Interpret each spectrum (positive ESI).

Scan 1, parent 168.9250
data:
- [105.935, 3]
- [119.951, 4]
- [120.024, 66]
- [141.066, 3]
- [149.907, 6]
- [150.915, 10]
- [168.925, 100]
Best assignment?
Reads as inorganic or metal-containing ion. This scan alone may not settle the call. RT 13.5 min.

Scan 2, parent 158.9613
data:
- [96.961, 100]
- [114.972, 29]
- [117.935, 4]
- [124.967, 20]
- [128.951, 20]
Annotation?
Reads as inorganic or metal-containing ion. RT 13.5 min.

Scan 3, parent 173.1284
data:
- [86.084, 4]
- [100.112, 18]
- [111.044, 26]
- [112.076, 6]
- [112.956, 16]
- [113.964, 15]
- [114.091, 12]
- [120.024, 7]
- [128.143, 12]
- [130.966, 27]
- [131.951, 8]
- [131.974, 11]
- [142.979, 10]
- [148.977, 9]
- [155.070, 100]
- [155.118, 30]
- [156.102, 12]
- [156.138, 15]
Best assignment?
The ion is C8H17N2O2+. This scan alone may not settle the call. Much of the strong signal is not assigned to this ion. RT 14.2 min.

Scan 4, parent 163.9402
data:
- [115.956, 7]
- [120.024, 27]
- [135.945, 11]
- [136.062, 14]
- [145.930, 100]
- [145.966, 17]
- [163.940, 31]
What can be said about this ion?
Reads as inorganic or metal-containing ion. RT 13.6 min.

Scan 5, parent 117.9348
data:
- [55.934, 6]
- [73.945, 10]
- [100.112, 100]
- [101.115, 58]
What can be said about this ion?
Reads as inorganic or metal-containing ion. This scan alone may not settle the call. RT 13.9 min.

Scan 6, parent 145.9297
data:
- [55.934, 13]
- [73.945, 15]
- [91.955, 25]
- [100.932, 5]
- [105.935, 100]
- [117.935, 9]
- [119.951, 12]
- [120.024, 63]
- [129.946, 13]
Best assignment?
Reads as inorganic or metal-containing ion. RT 13.3 min.

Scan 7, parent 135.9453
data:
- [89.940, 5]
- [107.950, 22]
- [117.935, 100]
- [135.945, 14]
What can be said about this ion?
Reads as inorganic or metal-containing ion. RT 13.5 min.

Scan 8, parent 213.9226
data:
- [120.024, 26]
- [158.027, 5]
- [195.912, 100, "C5HCl3NO+ (loss of H2O)"]
- [213.923, 60, "precursor"]
Identity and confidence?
Likely formula C5H2Cl3NO2 ([M+H]+, ion C5H3Cl3NO2+). RT 13.7 min.
Structure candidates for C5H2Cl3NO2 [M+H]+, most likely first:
- 3,4,5-trichloro-1H-pyrrole-2-carboxylic acid, O=C(O)c1[nH]c(Cl)c(Cl)c1Cl (29%)
- 1,4,5-trichloropyrrole-2-carboxylic acid, O=C(O)c1cc(Cl)c(Cl)n1Cl (4%)
- O=C(O)c1c(Cl)[nH]c(Cl)c1Cl (in silico) (3%)
- not listed (64%)

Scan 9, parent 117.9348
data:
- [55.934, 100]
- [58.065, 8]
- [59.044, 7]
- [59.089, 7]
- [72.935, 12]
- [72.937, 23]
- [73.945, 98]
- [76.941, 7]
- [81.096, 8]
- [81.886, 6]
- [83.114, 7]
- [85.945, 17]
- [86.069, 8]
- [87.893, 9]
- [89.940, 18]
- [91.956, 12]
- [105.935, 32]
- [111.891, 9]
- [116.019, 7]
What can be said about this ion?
Reads as inorganic or metal-containing ion. RT 13.4 min.

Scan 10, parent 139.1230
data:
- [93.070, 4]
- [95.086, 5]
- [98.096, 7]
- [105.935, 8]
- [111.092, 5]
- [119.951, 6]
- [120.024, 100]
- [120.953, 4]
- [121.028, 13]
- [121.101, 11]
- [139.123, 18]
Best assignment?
Ion formula probably C8H15N2+. Much of the strong signal is not assigned to this ion. RT 13.5 min.

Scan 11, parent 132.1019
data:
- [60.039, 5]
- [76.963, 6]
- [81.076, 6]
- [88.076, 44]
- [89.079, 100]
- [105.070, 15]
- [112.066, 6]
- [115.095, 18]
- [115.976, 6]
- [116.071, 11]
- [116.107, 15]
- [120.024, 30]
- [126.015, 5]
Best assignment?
Likely formula C6H13NO2 ([M+H]+, ion C6H14NO2+). Much of the strong signal is not assigned to this ion. RT 14.3 min.

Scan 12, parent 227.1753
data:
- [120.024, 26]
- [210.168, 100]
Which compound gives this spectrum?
The ion is C12H23N2O2+. This scan alone may not settle the call. Much of the strong signal is not assigned to this ion. RT 14.0 min.

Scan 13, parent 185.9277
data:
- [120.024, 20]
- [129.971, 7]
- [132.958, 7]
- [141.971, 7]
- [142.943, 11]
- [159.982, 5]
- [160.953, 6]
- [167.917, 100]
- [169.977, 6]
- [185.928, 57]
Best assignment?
Reads as inorganic or metal-containing ion. RT 13.7 min.

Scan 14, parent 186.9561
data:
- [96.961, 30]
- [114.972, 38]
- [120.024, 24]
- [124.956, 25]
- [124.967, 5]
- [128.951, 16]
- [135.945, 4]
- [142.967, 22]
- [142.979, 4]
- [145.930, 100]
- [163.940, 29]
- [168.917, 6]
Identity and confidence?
Reads as inorganic or metal-containing ion. RT 13.3 min.

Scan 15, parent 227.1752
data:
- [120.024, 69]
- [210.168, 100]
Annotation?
Ion formula probably C12H23N2O2+. This scan alone may not settle the call. Much of the strong signal is not assigned to this ion. RT 13.3 min.

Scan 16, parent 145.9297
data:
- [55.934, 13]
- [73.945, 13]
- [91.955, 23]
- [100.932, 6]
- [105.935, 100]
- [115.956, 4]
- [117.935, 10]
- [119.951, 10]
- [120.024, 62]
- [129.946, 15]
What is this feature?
Reads as inorganic or metal-containing ion. RT 13.8 min.

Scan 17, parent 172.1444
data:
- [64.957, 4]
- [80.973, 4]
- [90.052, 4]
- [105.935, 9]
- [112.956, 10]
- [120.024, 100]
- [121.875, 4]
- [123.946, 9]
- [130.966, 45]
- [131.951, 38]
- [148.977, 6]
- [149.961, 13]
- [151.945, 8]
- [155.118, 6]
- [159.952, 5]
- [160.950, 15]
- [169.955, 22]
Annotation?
Ion formula probably C8H18N3O+. The call may need more than this one scan. Much of the strong signal is not assigned to this ion. RT 14.0 min.

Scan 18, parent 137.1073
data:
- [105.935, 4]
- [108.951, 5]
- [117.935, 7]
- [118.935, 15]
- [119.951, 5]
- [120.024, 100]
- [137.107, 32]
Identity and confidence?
Ion formula probably C8H13N2+. This ion alone may not settle the call. Much of the strong signal is not assigned to this ion. RT 13.3 min.

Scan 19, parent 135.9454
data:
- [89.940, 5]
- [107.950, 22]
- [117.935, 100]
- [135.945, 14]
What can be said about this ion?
Reads as inorganic or metal-containing ion. RT 14.1 min.

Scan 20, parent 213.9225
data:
- [120.024, 30]
- [195.912, 100, "C5HCl3NO+ (loss of H2O)"]
- [213.923, 58, "precursor"]
Which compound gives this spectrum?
Likely formula C5H2Cl3NO2 ([M+H]+, ion C5H3Cl3NO2+). RT 13.2 min.
Structure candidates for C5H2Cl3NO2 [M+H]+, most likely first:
- 3,4,5-trichloro-1H-pyrrole-2-carboxylic acid, O=C(O)c1[nH]c(Cl)c(Cl)c1Cl (29%)
- 1,4,5-trichloropyrrole-2-carboxylic acid, O=C(O)c1cc(Cl)c(Cl)n1Cl (4%)
- O=C(O)c1c(Cl)[nH]c(Cl)c1Cl (in silico) (3%)
- not listed (64%)

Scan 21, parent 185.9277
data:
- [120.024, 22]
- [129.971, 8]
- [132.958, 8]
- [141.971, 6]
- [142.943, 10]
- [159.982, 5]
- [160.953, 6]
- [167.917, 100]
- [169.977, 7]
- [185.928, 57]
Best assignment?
Reads as inorganic or metal-containing ion. RT 13.1 min.

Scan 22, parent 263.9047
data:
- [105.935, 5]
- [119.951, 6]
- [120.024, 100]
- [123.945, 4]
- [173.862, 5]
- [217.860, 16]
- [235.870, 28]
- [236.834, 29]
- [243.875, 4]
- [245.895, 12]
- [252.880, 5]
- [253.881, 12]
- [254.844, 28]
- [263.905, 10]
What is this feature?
Reads as inorganic or metal-containing ion. RT 13.7 min.

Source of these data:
Source given for the study: environmental samples
Acquired on: LTQ Orbitrap Velos Pro
Time: day 0
Health: hydraulic fracturing unimpacted
Microcosm type: biotic
Setting: West Elk stream
Treatment: DBNPA biocide
Material: stream water
Dataset: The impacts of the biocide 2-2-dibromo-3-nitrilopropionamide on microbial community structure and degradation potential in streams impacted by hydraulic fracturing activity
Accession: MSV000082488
